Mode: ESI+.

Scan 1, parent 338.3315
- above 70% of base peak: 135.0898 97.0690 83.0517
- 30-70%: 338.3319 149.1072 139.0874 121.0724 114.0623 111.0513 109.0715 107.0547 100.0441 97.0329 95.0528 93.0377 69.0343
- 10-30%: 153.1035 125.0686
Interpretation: No annotation. RT 6.8 min.

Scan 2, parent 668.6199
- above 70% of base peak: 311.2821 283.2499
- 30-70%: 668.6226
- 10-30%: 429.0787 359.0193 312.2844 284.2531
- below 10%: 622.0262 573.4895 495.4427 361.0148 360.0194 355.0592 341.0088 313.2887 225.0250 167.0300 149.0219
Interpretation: Tentative composition C41H82NO5+. This spectrum alone may not be enough to confirm it. RT 6.9 min.

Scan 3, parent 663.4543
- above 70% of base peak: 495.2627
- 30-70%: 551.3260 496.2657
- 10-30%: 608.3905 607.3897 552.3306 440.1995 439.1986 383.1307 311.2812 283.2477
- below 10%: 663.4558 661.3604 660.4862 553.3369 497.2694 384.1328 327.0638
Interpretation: Ion formula C42H64O4P+; adduct and structure open. This scan alone may not settle the call. RT 7.2 min.

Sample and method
Source given for the study: Skin microbe isolates
Instrument: impact HD
Study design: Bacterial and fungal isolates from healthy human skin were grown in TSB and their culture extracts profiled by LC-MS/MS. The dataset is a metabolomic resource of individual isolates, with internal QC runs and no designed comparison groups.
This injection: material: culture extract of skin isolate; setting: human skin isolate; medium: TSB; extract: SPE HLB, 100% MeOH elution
Project: Human Skin Microbiome Isolates
Keywords: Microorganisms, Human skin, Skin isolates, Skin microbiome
